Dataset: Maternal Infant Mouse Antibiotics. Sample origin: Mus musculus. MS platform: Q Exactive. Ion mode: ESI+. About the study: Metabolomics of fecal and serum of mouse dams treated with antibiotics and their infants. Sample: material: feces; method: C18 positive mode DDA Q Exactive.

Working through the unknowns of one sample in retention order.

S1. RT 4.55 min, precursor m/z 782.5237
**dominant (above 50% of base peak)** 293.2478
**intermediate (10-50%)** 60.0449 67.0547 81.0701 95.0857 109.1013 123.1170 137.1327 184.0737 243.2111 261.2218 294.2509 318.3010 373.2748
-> Fragments with one fitting formula: 137.1327 C10H17+, 123.1170 C9H15+, 109.1013 C8H13+, 95.0857 C7H11+, 81.0701 C6H9+, 67.0547 C5H7+, 60.0449 C2H6NO+.

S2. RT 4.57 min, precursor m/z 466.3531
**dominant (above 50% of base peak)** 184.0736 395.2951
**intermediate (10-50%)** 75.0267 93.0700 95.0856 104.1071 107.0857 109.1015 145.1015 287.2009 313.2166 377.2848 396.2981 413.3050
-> Fragments with one fitting formula: 145.1015 C11H13+, 109.1015 C8H13+, 107.0857 C8H11+, 104.1071 C5H14NO+, 95.0856 C7H11+, 93.0700 C7H9+.

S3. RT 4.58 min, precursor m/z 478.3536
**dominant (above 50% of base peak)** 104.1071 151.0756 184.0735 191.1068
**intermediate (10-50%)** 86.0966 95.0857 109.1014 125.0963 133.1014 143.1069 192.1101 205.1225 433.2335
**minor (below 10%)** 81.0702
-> Fragments with one fitting formula: 151.0756 C9H11O2+, 143.1069 C8H15O2+, 125.0963 C8H13O+, 109.1014 C8H13+, 104.1071 C5H14NO+, 95.0857 C7H11+, 86.0966 C5H12N+, 81.0702 C6H9+.

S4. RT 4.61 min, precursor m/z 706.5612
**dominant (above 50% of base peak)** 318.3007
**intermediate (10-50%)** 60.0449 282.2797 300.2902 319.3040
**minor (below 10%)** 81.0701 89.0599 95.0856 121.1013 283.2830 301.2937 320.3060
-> Tentative formulas, best first: C42H76NO7+ (82% of fragment height). If right, neutral C42H75NO7, [M+H]+. Under C42H76NO7+: assigned ions: 318.3007 C18H40NO3+, 300.2902 C18H38NO2+, 282.2797 C18H36NO+, 60.0449 C2H6NO+.

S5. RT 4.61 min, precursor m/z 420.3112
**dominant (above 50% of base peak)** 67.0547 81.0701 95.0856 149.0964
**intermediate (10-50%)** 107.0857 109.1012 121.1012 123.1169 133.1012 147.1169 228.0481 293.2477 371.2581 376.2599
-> Best ion formula, uncertain: C25H42NO4+. This ion alone may not settle the call. Confidence 0.76.
Peak assignments: 67.0547: C5H7+ | 81.0701: C6H9+ | 95.0856: C7H11+ | 107.0857: C8H11+ | 109.1012: C8H13+ | 123.1169: C9H15+ | 147.1169: C11H15+ | 149.0964: C10H13O+ | 293.2477: C19H33O2+ | 371.2581: C24H35O3+ (CH7NO lost)

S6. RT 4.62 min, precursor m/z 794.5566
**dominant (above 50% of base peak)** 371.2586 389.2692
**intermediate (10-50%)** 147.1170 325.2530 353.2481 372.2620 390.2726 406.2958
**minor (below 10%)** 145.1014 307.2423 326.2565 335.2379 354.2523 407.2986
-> Best ion formula, uncertain: C48H76NO8+. This ion alone may not settle the call. Confidence 0.85.
Peak assignments: 145.1014: C11H13+ | 147.1170: C11H15+ | 325.2530: C23H33O+ | 335.2379: C24H31O+ | 353.2481: C24H33O2+ | 371.2586: C24H35O3+ | 389.2692: C24H37O4+ | 406.2958: C24H40NO4+

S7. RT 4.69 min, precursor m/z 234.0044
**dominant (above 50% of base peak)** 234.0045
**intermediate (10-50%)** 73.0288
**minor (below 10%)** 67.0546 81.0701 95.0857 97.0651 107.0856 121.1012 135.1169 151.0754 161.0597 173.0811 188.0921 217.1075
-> No annotation.

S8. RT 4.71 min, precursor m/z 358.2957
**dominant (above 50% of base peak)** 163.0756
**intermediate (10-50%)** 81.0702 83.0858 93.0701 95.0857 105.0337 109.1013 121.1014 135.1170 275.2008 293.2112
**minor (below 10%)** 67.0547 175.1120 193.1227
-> Best ion formula, uncertain: C20H40NO4+. Confidence 0.78.
Peak assignments: 67.0547: C5H7+ | 81.0702: C6H9+ | 83.0858: C6H11+ | 93.0701: C7H9+ | 95.0857: C7H11+ | 105.0337: C7H5O+ | 109.1013: C8H13+ | 163.0756: C10H11O2+ | 175.1120: C12H15O+ | 193.1227: C12H17O2+
